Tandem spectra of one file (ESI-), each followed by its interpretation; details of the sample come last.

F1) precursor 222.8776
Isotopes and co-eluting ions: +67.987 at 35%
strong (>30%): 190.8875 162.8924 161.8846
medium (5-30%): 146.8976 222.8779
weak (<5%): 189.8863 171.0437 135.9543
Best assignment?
Likely inorganic or metal-containing ion. Retention time: 1520 s. Energy setting: 21.5.

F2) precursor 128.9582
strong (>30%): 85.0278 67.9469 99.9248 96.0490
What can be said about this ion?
Likely inorganic or metal-containing ion. This scan alone may not settle the call. The spectrum may be mixed. Retention time: 1516 s. Energy setting: 21.5.

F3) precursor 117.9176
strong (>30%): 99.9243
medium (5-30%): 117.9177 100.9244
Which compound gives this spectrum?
Likely inorganic or metal-containing ion. This scan alone may not settle the call. The spectrum may be mixed. Retention time: 1517 s. Energy setting: 21.5.

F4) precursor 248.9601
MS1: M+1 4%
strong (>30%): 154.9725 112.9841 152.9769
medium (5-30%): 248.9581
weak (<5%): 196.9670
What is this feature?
Likely inorganic or metal-containing ion. Retention time: 1520 s. Energy setting: 21.5.

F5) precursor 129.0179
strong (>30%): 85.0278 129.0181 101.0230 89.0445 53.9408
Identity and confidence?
Likely inorganic or metal-containing ion. This scan alone may not settle the call. The spectrum may be mixed. Retention time: 1519 s. Energy setting: 21.5.

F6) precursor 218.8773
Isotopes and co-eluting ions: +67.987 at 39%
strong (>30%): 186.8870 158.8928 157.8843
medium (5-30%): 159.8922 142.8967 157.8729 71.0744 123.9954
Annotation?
Likely inorganic or metal-containing ion. Retention time: 1520 s. Energy setting: 21.5.

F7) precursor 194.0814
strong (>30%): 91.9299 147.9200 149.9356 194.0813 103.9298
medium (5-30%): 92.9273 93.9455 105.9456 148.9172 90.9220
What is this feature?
Likely inorganic or metal-containing ion. The spectrum may be mixed. Retention time: 1517 s. Energy setting: 21.5.

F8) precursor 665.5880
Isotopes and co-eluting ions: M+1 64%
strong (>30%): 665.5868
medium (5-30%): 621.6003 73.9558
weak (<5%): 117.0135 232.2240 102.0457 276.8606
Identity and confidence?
Likely inorganic or metal-containing ion. This scan alone may not settle the call. Retention time: 1516 s. Energy setting: 21.5.

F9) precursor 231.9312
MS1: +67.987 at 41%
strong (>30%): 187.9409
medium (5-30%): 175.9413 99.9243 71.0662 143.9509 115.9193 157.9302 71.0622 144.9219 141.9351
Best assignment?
Likely inorganic or metal-containing ion. Retention time: 1517 s. Energy setting: 21.5.

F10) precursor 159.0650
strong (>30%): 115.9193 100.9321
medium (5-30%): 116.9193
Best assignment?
Likely inorganic or metal-containing ion. The spectrum may be mixed. Retention time: 1517 s. Energy setting: 21.5.

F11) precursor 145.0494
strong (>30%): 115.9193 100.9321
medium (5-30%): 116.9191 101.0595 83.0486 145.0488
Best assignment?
Likely inorganic or metal-containing ion. The spectrum may be mixed. Retention time: 1516 s. Energy setting: 21.5.

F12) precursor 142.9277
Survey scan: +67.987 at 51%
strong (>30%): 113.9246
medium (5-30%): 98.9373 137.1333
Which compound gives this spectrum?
Likely inorganic or metal-containing ion. This scan alone may not settle the call. Retention time: 1521 s. Energy setting: 21.5.

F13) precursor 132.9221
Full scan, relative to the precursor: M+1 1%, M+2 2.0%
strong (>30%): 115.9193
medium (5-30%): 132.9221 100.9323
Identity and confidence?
Likely inorganic or metal-containing ion. This scan alone may not settle the call. Retention time: 1518 s. Energy setting: 21.5.

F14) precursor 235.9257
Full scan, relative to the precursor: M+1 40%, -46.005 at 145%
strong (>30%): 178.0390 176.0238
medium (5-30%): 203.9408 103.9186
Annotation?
Likely inorganic or metal-containing ion. This scan alone may not settle the call. Retention time: 1516 s. Energy setting: 21.5.

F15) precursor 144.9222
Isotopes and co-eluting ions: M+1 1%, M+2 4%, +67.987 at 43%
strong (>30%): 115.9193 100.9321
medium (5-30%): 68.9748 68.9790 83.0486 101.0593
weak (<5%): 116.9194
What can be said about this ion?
Likely inorganic or metal-containing ion. Retention time: 1515 s. Energy setting: 21.5.

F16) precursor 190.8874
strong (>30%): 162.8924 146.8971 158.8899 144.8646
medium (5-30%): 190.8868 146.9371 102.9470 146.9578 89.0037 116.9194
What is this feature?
Likely inorganic or metal-containing ion. The spectrum may be mixed. Retention time: 1522 s. Energy setting: 21.5.

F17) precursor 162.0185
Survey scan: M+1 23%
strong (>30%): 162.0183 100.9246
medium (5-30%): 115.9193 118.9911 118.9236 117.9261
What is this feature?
Likely inorganic or metal-containing ion. Retention time: 1518 s. Energy setting: 21.5.

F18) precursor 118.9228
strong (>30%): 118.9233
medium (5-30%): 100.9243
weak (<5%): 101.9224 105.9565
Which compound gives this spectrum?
Likely inorganic or metal-containing ion. This scan alone may not settle the call. The spectrum may be mixed. Retention time: 1514 s. Energy setting: 21.5.

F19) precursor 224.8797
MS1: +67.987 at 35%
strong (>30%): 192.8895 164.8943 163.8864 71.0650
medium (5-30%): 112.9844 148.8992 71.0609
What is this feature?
Likely inorganic or metal-containing ion. Retention time: 1517 s. Energy setting: 21.5.

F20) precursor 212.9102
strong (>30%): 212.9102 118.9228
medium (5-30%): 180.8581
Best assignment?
Likely inorganic or metal-containing ion. Retention time: 1518 s. Energy setting: 21.5.

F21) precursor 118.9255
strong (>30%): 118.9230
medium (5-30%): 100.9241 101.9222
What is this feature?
Likely inorganic or metal-containing ion. This scan alone may not settle the call. The spectrum may be mixed. Retention time: 1515 s. Energy setting: 21.5.

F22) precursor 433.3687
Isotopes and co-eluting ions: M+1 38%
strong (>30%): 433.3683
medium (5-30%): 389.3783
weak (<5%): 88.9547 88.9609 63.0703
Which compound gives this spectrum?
Precursor loses CO2 to 389.3783. Ion C28H49O3-, likely [M-H]- of C28H50O3; structure open. Retention time: 1515 s. Energy setting: 21.5.

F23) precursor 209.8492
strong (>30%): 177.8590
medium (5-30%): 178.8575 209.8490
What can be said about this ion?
Likely inorganic or metal-containing ion. This scan alone may not settle the call. Retention time: 1521 s. Energy setting: 21.5.

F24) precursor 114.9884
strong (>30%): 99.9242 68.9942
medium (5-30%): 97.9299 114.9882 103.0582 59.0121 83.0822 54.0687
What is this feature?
Likely inorganic or metal-containing ion. This scan alone may not settle the call. The spectrum may be mixed. Retention time: 1519 s. Energy setting: 21.5.

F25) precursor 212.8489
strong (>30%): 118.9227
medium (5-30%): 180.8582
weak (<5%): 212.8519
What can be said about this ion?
Likely inorganic or metal-containing ion. The spectrum may be mixed. Retention time: 1519 s. Energy setting: 21.5.

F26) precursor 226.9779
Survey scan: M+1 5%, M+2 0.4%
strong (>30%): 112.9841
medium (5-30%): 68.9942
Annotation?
Likely inorganic or metal-containing ion. This scan alone may not settle the call. Retention time: 1518 s. Energy setting: 21.5.

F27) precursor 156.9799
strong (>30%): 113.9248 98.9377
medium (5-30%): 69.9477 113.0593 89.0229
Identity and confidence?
Likely inorganic or metal-containing ion. Retention time: 1520 s. Energy setting: 21.5.

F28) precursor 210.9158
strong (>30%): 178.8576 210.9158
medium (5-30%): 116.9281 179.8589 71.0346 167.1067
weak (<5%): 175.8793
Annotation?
Likely inorganic or metal-containing ion. The spectrum may be mixed. Retention time: 1515 s. Energy setting: 21.5.

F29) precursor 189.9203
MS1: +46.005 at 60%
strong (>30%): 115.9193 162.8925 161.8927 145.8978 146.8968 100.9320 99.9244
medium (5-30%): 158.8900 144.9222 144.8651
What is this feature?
Likely inorganic or metal-containing ion. Retention time: 1522 s. Energy setting: 21.5.

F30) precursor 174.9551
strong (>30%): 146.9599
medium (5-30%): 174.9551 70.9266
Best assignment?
Precursor loses CO to 146.9599. Tentative composition C4ClN2O4-. Retention time: 1521 s. Energy setting: 21.5.
Candidates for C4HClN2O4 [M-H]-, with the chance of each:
- 1-chloro-1,3-diazinane-2,4,5,6-tetrone, O=C1NC(=O)N(Cl)C(=O)C1=O 0.13
- O=C1NC(=O)C(=O)N(Cl)C1=O (in silico) 0.09
- other 0.78

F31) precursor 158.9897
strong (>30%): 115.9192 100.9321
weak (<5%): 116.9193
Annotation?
Likely inorganic or metal-containing ion. The spectrum may be mixed. Retention time: 1517 s. Energy setting: 21.5.

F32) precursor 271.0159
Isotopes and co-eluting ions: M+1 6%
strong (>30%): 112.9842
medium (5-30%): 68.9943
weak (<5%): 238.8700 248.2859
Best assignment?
Likely inorganic or metal-containing ion. Retention time: 1520 s. Energy setting: 21.5.

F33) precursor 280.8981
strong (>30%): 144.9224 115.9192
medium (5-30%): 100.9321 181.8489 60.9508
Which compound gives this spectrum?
Likely inorganic or metal-containing ion. Retention time: 1515 s. Energy setting: 21.5.

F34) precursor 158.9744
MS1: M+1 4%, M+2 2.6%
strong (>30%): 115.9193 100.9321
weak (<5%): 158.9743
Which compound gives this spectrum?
Likely inorganic or metal-containing ion. Retention time: 1515 s. Energy setting: 21.5.

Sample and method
Organism or sample type: Solanum lycopersicum
Mass spectrometer: Thermo Q Exactive Plus Orbitrap
Run details: material: roots; method: C30 reversed phase, negative mode; strain: Moneymaker; treatment: control (no waterlogging); extract: isopropanol/chloroform/methanol lipid extraction; chromatography: Reversed phase; Thermo Accucore C30 (150 x 2.1mm,2.6um)
Title: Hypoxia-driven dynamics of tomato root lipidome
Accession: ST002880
